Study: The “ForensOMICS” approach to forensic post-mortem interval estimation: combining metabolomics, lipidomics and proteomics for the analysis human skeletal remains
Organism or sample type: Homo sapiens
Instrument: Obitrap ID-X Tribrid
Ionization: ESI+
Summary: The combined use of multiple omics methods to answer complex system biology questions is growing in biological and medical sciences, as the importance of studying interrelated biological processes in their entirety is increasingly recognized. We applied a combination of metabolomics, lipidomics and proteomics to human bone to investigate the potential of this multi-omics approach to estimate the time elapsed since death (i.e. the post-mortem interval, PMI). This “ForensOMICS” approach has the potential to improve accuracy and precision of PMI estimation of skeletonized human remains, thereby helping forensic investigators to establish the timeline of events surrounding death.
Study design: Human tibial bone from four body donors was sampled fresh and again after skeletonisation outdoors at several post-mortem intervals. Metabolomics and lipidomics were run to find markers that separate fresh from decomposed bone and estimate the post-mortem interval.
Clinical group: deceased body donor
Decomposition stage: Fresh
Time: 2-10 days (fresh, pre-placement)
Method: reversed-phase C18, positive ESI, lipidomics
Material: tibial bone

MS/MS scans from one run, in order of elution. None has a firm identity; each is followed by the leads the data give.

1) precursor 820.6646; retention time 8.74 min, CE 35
133.0855;100.0
89.0593;79.2
521.3820;75.5 "C31H53O6+"
547.3969;56.5 "C33H55O6+"
601.5203;44.7
577.5170;41.0 "C37H69O4+"
177.1119;40.1
635.3859;39.6
523.3983;34.0 "C31H55O6+"
803.5687;28.0
-> Tentative composition C49H90NO8+. The spectrum may be mixed.

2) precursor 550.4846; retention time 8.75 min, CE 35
121.0644;100.0 "C8H9O+"
89.0593;81.3
163.0749;73.6 "C10H11O2+"
133.0855;53.5
431.3513;31.7
219.1374;24.8 "C14H19O2+"
177.1117;22.0
97.1008;20.3 "C7H13+"
85.1008;17.3 "C6H13+"
177.1269;14.3 "C12H17O+"
-> Likely formula C34H60O4 ([M+NH4]+, ion C34H64NO4+). The spectrum may be mixed.

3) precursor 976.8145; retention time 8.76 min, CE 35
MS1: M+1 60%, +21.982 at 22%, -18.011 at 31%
601.5184;100.0 "C39H69O4+"
531.4042;44.3
613.4819;43.0
976.8176;42.5 "C59H110NO9+ (precursor)"
615.4946;38.9 "C39H67O5+"
879.7400;28.8 "C57H99O6+ (C2H11NO3 lost)"
491.3736;28.2 "C33H49NO2+•"
493.3888;27.6 "C30H53O5+"
631.4899;24.5 "C39H67O6+"
533.4197;23.3
-> Tentative composition C59H110NO9+.

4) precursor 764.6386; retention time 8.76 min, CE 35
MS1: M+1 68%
493.3891;100.0 "C30H53O5+"
465.3567;97.9 "C28H49O5+"
575.5022;81.7 "C37H67O4+"
109.1007;36.0 "C8H13+"
369.3525;26.9
135.1168;20.6 "C10H15+"
491.3702;17.3 "C30H51O5+"
467.3694;16.2
621.3751;15.4
519.4055;14.5
-> Likely formula C46H82O7 ([M+NH4]+, ion C46H86NO7+). Class: Glycerolipids.

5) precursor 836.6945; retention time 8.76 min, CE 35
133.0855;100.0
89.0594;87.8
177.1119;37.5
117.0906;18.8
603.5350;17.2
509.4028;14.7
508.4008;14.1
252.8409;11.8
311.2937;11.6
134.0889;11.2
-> Low-mass fragments fit 117.0906 C6H13O2+, 89.0594 C4H9O2+. No formula scored well. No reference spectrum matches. The spectrum may be mixed.

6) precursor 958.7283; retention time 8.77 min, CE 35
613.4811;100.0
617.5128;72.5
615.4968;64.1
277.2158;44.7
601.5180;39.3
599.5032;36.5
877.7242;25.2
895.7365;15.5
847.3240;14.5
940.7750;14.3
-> No formula scored well. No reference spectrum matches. The spectrum may be mixed.

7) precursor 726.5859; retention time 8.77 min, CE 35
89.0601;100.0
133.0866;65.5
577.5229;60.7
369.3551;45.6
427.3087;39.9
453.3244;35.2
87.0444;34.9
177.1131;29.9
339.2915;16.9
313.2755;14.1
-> Ion formula C42H80NO8+; adduct and structure open. This scan alone may not settle the call. The spectrum may be mixed.

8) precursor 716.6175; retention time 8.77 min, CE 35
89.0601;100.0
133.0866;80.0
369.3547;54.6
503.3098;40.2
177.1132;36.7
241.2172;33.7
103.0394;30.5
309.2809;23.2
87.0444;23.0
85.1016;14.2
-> Low-mass fragments fit 87.0444 C4H7O2+, 85.1016 C6H13+. No formula scored well. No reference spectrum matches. The spectrum may be mixed.

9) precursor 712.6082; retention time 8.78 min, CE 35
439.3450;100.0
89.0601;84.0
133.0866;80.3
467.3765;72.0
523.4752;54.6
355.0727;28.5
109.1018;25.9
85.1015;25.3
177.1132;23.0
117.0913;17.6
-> Ion formula C42H82NO7+; adduct and structure open. This scan alone may not settle the call. The spectrum may be mixed.

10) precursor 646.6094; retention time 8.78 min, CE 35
89.0595;100.0
133.0856;67.0
280.2634;40.1 "C18H34NO+"
262.2524;27.7 "C18H32N+"
263.2556;23.7
628.5964;23.4
408.3832;21.6 "C26H50NO2+"
177.1118;18.1
85.1010;16.8 "C6H13+"
87.0438;16.7 "C4H7O2+"
-> Tentative composition C42H80NO3+. The spectrum may be mixed.

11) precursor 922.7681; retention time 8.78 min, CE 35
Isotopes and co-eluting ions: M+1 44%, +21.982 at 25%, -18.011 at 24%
575.5024;100.0 "C37H67O4+"
491.3726;58.8 "C30H51O5+"
531.4034;30.4
613.4807;26.1
745.5962;25.9
493.3886;22.0 "C30H53O5+"
465.3571;21.1 "C28H49O5+"
467.3725;21.0 "C28H51O5+"
95.0852;17.7 "C7H11+"
109.1008;16.4 "C8H13+"
-> Tentative composition C55H104NO9+.

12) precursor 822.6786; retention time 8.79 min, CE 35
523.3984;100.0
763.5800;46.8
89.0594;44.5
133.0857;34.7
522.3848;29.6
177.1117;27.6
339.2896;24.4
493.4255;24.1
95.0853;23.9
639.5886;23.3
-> Low-mass fragments fit 95.0853 C7H11+, 89.0594 C4H9O2+. No formula scored well. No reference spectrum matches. The spectrum may be mixed.

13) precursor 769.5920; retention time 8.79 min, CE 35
769.5940;100.0 "C46H82NaO7+ (precursor)"
133.0856;80.5
89.0594;69.9
177.1118;36.9
221.1382;22.6
87.0438;17.7 "C4H7O2+"
199.1250;14.0
117.0907;10.9 "C6H13O2+"
85.1009;9.9 "C6H13+"
341.3422;6.7
-> Tentative composition C46H82NaO7+. The spectrum may be mixed.

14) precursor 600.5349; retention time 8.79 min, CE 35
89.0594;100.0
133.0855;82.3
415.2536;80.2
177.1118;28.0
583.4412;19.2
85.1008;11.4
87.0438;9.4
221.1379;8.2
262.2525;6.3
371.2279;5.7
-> Low-mass fragments fit 89.0594 C4H9O2+, 87.0438 C4H7O2+, 85.1008 C6H13+. No formula scored well. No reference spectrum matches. The spectrum may be mixed.

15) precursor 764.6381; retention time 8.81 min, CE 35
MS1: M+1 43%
493.3881;100.0 "C30H53O5+"
465.3570;99.5 "C28H49O5+"
575.5019;56.8 "C37H67O4+"
109.1006;24.2 "C8H13+"
491.3728;10.0 "C30H51O5+"
173.1168;7.5 "C9H17O3+"
95.0850;7.1 "C7H11+"
121.1006;6.4 "C9H13+"
135.1163;5.0 "C10H15+"
155.1059;4.1 "C9H15O2+"
-> Likely formula C46H82O7 ([M+NH4]+, ion C46H86NO7+). Class: Glycerolipids.

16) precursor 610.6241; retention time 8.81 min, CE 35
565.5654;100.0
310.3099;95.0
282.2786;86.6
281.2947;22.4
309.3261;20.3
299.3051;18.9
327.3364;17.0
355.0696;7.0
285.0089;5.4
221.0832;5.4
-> Mass differences fit C2H7N to 565.5654. Formula candidates: C38H80N3O2+ (score 0.75, explains 76%). Top candidate: [M+H]+ of C38H79N3O2. Under C38H80N3O2+: peaks explained: 565.5654 C36H73N2O2+, 327.3364 C20H43N2O+, 310.3099 C20H40NO+, 309.3261 C20H41N2+, 299.3051 C18H39N2O+, 282.2786 C18H36NO+, 281.2947 C18H37N2+. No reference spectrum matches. The spectrum may be mixed.

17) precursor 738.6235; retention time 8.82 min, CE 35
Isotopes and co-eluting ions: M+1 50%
549.4871;100.0 "C35H65O4+"
465.3572;88.1 "C28H49O5+"
439.3416;74.8 "C26H47O5+"
467.3727;70.4 "C28H51O5+"
493.3884;69.7 "C30H53O5+"
109.1008;34.2 "C8H13+"
95.0852;10.2 "C7H11+"
173.1167;8.7 "C9H17O3+"
369.3520;7.5
155.1062;6.9 "C9H15O2+"
-> [M+NH4]+ of C44H80O7; a weak lead is CCCCCC=CCC=CCCCCCCCC(=O)OCC(CO)COC(=O)CCCC(=O)OC(CCCCCCCC)CCCCCCCC or something close to it.

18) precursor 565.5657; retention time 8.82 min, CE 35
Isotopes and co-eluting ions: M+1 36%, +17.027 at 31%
282.2786;100.0 "C18H36NO+"
310.3100;93.4 "C20H40NO+"
565.5663;49.6 "C36H73N2O2+ (precursor)"
281.2947;22.2 "C18H37N2+"
309.3258;19.9 "C20H41N2+"
299.3049;19.1 "C18H39N2O+"
327.3363;18.2 "C20H43N2O+"
223.0625;3.0
89.0591;2.6
184.1799;2.4
-> [M+H]+ of C36H72N2O2; probably N-[2-(hexadecanoylamino)ethyl]octadecanamide, CCCCCCCCCCCCCCCCCC(=O)NCCNC(=O)CCCCCCCCCCCCCCC or a near isomer. Class: Fatty Acyls.
Structure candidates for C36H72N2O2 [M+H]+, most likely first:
N-[2-(hexadecanoylamino)ethyl]octadecanamide, CCCCCCCCCCCCCCCCCC(=O)NCCNC(=O)CCCCCCCCCCCCCCC: 73%
none of these: 27%

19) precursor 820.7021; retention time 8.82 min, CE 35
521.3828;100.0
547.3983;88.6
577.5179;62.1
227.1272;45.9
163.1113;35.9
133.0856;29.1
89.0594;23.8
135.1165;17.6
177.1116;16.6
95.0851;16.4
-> Low-mass fragments fit 163.1113 C11H15O+, 135.1165 C10H15+, 95.0851 C7H11+, 89.0594 C4H9O2+. No formula scored well. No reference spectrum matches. The spectrum may be mixed.

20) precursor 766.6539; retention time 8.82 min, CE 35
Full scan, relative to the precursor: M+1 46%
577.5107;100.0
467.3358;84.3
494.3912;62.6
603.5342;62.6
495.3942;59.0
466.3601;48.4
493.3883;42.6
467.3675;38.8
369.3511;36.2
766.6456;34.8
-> Tentative composition C46H88NO7+.

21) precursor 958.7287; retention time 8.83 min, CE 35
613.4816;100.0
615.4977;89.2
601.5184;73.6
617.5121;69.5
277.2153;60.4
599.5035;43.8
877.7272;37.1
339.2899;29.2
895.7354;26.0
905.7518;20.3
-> No formula scored well. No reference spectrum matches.

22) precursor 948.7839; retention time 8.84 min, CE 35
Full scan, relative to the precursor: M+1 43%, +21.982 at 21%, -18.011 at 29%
601.5179;100.0 "C39H69O4+"
491.3727;75.8 "C30H51O5+"
493.3884;47.6 "C30H53O5+"
613.4805;44.3
771.6117;31.6
531.4034;31.1 "C33H55O5+"
615.4958;28.3 "C39H67O5+"
533.4190;25.0 "C33H57O5+"
895.7335;21.4 "C57H99O7+ (2 H2O + NH3 lost)"
109.1007;21.2 "C8H13+"
-> Tentative composition C57H106NO9+.

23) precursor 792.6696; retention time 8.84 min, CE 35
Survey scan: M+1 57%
89.0594;100.0
133.0855;93.7
177.1118;47.4
493.3883;22.3 "C30H53O5+"
221.1384;20.1
87.0437;17.6 "C4H7O2+"
438.6823;17.2
134.0887;17.1
373.0195;16.1
534.8137;14.7
-> Tentative composition C48H90NO7+. Another ion of the same compound would help confirm this.

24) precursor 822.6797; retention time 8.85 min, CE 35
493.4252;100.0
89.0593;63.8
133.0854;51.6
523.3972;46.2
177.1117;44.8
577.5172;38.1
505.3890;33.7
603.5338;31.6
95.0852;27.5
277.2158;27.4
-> Low-mass fragments fit 95.0852 C7H11+, 89.0593 C4H9O2+. No formula scored well. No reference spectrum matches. The spectrum may be mixed.

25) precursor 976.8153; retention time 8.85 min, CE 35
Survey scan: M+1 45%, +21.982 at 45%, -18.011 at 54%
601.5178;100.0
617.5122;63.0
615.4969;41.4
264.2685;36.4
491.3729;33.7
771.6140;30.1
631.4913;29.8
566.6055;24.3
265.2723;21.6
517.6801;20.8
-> No formula scored well. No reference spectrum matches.

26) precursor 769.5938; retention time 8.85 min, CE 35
769.5948;100.0 "C46H82NaO7+ (precursor)"
89.0594;24.1
133.0855;21.5
177.1117;11.1
221.1377;8.5
87.0437;5.8 "C4H7O2+"
515.3696;4.2
199.1249;3.4
487.3385;3.4
117.0908;3.1 "C6H13O2+"
-> Tentative composition C46H82NaO7+. The spectrum may be mixed.

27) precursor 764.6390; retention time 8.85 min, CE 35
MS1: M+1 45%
465.3572;100.0 "C28H49O5+"
493.3884;88.3 "C30H53O5+"
575.5024;79.5 "C37H67O4+"
109.1008;29.6 "C8H13+"
467.3725;21.8 "C28H51O5+"
491.3728;20.4 "C30H51O5+"
173.1168;9.1 "C9H17O3+"
95.0851;8.3 "C7H11+"
135.1164;5.9 "C10H15+"
121.1008;5.7 "C9H13+"
-> Likely formula C46H82O7 ([M+NH4]+, ion C46H86NO7+).

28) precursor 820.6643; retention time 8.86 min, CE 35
521.3830;100.0 "C31H53O6+"
577.5173;71.0 "C37H69O4+"
547.3983;68.9 "C33H55O6+"
133.0856;59.8
89.0595;50.0
227.1276;36.9 "C12H19O4+"
635.3835;36.2
177.1116;26.7
163.1114;23.5 "C11H15O+"
575.5027;19.9 "C37H67O4+"
-> Tentative composition C49H90NO8+. The spectrum may be mixed.

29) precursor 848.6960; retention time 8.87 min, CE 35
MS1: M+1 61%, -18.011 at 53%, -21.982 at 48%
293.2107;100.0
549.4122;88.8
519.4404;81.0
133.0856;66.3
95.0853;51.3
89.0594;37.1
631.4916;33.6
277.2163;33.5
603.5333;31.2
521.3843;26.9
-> Low-mass fragments fit 95.0853 C7H11+, 89.0594 C4H9O2+. No formula scored well. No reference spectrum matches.

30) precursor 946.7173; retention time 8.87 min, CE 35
264.2680;100.0 "C18H34N+"
604.6013;50.9 "C40H78NO2+"
928.7051;23.3 "C52H98NO12+ (H2O lost)"
575.5022;14.5 "C37H67O4+"
586.5912;13.3 "C40H76NO+"
282.2788;9.8 "C18H36NO+"
252.2680;8.4 "C17H34N+"
629.4753;6.7
611.4662;4.7
601.5180;4.4
-> Likely formula C52H99NO13 ([M+H]+, ion C52H100NO13+). The spectrum may be mixed.
